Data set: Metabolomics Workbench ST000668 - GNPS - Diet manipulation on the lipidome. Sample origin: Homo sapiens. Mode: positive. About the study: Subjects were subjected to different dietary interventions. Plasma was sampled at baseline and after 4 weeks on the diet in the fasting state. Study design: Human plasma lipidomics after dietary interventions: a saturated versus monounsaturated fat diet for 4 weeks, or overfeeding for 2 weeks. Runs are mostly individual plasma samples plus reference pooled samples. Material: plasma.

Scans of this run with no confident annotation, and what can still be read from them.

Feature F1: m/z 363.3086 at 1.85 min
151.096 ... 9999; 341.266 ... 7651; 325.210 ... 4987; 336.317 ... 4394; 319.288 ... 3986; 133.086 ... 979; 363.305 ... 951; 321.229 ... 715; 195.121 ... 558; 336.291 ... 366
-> Ion formula C20H43O5+; adduct and structure open. A better scan would help confirm this. Much of the strong signal is not assigned to this ion.

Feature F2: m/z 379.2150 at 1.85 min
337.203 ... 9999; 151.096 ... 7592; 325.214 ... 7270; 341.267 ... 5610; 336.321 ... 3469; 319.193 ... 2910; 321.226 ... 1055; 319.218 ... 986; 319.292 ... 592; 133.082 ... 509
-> Best ion formula, uncertain: C24H28FN2O+. A better scan would help confirm this. Much of the strong signal is not assigned to this ion.

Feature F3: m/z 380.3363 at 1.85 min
195.122 ... 9999 <C8H19O5+ (C12H27N lost)>; 337.204 ... 4895; 363.309 ... 4118 <C20H43O5+ (NH3 lost)>; 133.085 ... 2219; 341.267 ... 2218; 380.335 ... 2049 <C20H46NO5+ precursor>; 325.211 ... 1925; 319.194 ... 1634; 151.096 ... 1631 <C6H15O4+>; 89.060 ... 1007
-> [M+NH4]+ of C20H42O5; a weak lead is 3,6,9,12-Tetraoxatetracosan-1-ol, CCCCCCCCCCCCOCCOCCOCCOCCO or something close to it.
Chance of each structure for C20H42O5 [M+NH4]+: 3,6,9,12-Tetraoxatetracosan-1-ol, CCCCCCCCCCCCOCCOCCOCCOCCO: 0.58; 2-[2-[2-[2-(3-methylundecoxy)ethoxy]ethoxy]ethoxy]ethanol, CCCCCCCCC(C)CCOCCOCCOCCOCCO: 0.05; other: 0.37

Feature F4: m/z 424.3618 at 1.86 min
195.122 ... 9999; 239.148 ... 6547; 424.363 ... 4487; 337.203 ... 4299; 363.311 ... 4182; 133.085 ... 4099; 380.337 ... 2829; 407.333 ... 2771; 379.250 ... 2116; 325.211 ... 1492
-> Neutral losses: NH3 to 407.333.

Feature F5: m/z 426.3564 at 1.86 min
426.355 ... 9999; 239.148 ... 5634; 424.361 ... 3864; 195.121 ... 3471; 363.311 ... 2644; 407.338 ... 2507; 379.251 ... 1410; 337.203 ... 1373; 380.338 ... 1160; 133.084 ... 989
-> Best ion formula, uncertain: C25H48NO4+. The call may need more than this one scan. Much of the strong signal is not assigned to this ion.

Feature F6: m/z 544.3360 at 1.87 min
544.337 ... 9999 <C26H52NNaO7P+ precursor>; 485.264 ... 3274 <C23H43NaO7P+ (C3H9N lost)>; 518.321 ... 1500; 510.354 ... 878; 459.247 ... 857 <C21H41NaO7P+ (C5H11N lost)>; 496.340 ... 540 <C24H51NO7P+ (C2HNa lost)>; 104.107 ... 377 <C5H14NO+>; 184.072 ... 188; 146.981 ... 186 <C2H5NaO4P+>; 339.290 ... 177 <C21H39O3+>
-> Likely formula C26H52NO7P ([M+Na]+, ion C26H52NNaO7P+). Class: Glycerophospholipids.

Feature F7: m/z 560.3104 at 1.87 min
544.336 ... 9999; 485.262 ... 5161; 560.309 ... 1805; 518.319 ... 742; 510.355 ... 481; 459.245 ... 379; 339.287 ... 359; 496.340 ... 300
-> Best ion formula, uncertain: C26H52KNO7P+. This ion alone may not settle the call. Much of the strong signal is not assigned to this ion.

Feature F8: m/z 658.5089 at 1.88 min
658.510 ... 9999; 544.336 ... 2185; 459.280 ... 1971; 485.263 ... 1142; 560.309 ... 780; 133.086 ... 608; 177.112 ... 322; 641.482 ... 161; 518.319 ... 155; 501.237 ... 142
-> Best ion formula, uncertain: C33H72NO11+. A better scan would help confirm this.

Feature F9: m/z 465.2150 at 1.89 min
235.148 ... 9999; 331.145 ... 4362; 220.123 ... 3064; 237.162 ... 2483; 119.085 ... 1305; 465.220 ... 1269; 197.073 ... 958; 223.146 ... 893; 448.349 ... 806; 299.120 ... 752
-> By mass alone: 119.085 C9H11+.

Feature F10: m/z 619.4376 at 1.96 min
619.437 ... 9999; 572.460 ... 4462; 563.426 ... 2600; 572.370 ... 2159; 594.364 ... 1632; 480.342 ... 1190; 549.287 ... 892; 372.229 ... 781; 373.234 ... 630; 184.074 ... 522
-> Best ion formula, uncertain: C31H64NaO10+. This ion alone may not settle the call.

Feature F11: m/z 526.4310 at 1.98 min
526.430 ... 9999 <C27H60NO8+ precursor>; 327.201 ... 4875 <C14H31O8+ (C13H29N lost)>; 523.358 ... 2250; 133.086 ... 1070; 509.403 ... 763 <C27H57O8+ (NH3 lost)>; 177.112 ... 518; 89.061 ... 376; 184.073 ... 229; 505.347 ... 169; 283.174 ... 168
-> Likely formula C27H56O8 ([M+NH4]+, ion C27H60NO8+). Class: Organooxygen compounds.

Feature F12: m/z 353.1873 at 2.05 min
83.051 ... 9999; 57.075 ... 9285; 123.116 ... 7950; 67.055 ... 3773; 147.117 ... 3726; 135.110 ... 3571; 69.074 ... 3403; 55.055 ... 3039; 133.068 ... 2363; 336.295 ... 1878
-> By mass alone: 147.117 C11H15+, 123.116 C9H15+, 67.055 C5H7+, 55.055 C4H7+.

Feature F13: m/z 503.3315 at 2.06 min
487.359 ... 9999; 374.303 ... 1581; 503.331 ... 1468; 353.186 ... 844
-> Best ion formula, uncertain: C25H52KO7+. This ion alone may not settle the call. Much of the strong signal is not assigned to this ion.

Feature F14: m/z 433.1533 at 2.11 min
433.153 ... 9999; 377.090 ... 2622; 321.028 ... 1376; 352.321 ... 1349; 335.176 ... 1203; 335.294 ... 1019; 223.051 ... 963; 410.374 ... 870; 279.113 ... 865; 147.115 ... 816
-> Neutral losses: C4H8 to 377.090, H3PO4 to 335.176.

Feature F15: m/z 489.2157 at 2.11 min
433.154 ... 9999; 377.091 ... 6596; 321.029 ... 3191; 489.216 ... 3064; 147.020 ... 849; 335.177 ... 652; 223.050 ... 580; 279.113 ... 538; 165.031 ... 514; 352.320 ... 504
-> Formula candidates: C23H39O7P2+, score 0.11. Neutral losses: C4H8 to 433.154.

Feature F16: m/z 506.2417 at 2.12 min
377.092 ... 9999 <C15H23O7P2+ (C8H19N lost)>; 489.217 ... 9936 <C23H39O7P2+ (NH3 lost)>; 433.154 ... 7934 <C19H31O7P2+ (C4H11N lost)>; 321.029 ... 3337 <C11H15O7P2+ (C12H27N lost)>; 506.242 ... 1800 <C23H42NO7P2+ precursor>; 147.020 ... 601 <C5H8O3P+>; 335.177 ... 485 <C19H28O3P+ (C4H14NO4P lost)>
-> Likely formula C23H38O7P2 ([M+NH4]+, ion C23H42NO7P2+).
Chance of each structure for C23H38O7P2 [M+NH4]+: CC(C)(C)c1cc(C(C)(C)C)c(OP2OCC3(CO2)COP(=O)(O)OC3)c(C(C)(C)C)c1 (in silico): 0.18; other: 0.82

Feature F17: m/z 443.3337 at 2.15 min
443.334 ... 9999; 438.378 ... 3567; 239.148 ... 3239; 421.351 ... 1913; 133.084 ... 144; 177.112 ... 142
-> Ion formula C23H48NaO6+; adduct and structure open. This ion alone may not settle the call.

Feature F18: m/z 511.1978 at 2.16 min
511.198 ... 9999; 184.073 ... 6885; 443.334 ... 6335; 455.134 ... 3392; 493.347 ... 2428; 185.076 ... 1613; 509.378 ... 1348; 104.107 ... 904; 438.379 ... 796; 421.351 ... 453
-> Neutral losses: C4H8 to 455.134. By mass alone: 104.107 C5H14NO+.

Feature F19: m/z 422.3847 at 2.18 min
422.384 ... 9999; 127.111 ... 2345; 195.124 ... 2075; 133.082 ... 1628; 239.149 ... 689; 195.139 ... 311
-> Best ion formula, uncertain: C23H52NO5+. A better scan would help confirm this.

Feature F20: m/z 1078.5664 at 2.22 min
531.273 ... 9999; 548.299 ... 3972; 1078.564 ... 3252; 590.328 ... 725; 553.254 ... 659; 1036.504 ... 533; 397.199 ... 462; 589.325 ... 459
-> Best ion formula, uncertain: C66H80NO12+. This ion alone may not settle the call. Much of the strong signal is not assigned to this ion.

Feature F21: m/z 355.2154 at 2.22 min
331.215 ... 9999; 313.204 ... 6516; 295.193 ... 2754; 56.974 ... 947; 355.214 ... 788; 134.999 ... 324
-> Formula candidates: C17H31N4O2S+, score 0.09. Neutral losses: C2H2O to 313.204, C2H4O2 to 295.193.

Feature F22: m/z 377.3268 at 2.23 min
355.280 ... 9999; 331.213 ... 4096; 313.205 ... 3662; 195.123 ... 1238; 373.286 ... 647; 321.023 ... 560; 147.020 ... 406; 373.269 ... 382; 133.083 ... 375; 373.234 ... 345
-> Best ion formula, uncertain: C21H45O5+. A better scan would help confirm this. Much of the strong signal is not assigned to this ion.

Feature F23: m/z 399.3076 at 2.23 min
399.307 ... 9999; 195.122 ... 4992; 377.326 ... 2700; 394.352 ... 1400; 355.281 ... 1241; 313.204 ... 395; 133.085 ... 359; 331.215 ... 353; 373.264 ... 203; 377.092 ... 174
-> Best ion formula, uncertain: C23H43O5+. Possibly formed in the source.

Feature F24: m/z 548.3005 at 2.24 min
531.273 ... 9999 <C33H39O6+ (NH3 lost)>; 119.086 ... 3088 <C9H11+>; 548.300 ... 1571 <C33H42NO6+ precursor>; 397.200 ... 1003 <C24H29O5+ (C9H13NO lost)>; 263.127 ... 942 <C15H19O4+>; 133.065 ... 657 <C9H9O+>; 411.179 ... 528 <C24H27O6+ (C9H15N lost)>; 399.307 ... 395; 307.117 ... 363
-> Likely formula C33H38O6 ([M+NH4]+, ion C33H42NO6+).

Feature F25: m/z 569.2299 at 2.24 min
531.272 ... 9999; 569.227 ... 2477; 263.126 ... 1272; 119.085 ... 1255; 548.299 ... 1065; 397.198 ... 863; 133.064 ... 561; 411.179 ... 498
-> Best ion formula, uncertain: C33H38KO6+. This ion alone may not settle the call. Much of the strong signal is not assigned to this ion.

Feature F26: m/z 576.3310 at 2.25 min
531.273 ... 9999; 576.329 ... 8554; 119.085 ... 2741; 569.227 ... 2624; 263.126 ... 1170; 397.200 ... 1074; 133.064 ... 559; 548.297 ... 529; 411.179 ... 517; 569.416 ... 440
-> Formula candidates: C35H46NO6+, score 0.22. Neutral losses: C2H7N to 531.273. By mass alone: 119.085 C9H11+.

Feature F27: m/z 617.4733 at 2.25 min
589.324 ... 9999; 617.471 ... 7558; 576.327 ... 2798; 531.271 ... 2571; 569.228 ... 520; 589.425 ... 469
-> Best ion formula, uncertain: C36H66NaO6+. This ion alone may not settle the call. Much of the strong signal is not assigned to this ion.

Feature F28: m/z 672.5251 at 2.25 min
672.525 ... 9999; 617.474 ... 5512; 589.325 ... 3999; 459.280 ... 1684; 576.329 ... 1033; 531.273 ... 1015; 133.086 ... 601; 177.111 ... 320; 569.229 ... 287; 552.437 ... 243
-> Likely formula C34H70O11 ([M+NH4]+, ion C34H74NO11+).

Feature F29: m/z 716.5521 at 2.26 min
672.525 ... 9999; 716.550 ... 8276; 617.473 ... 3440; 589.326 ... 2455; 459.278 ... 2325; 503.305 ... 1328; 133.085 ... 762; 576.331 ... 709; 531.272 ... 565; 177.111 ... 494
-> Best ion formula, uncertain: C36H78NO12+.

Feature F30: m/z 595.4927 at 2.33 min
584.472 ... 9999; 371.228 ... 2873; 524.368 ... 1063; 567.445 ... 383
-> Ion formula C36H67O6+; adduct and structure open. This ion alone may not settle the call. Much of the strong signal is not assigned to this ion.
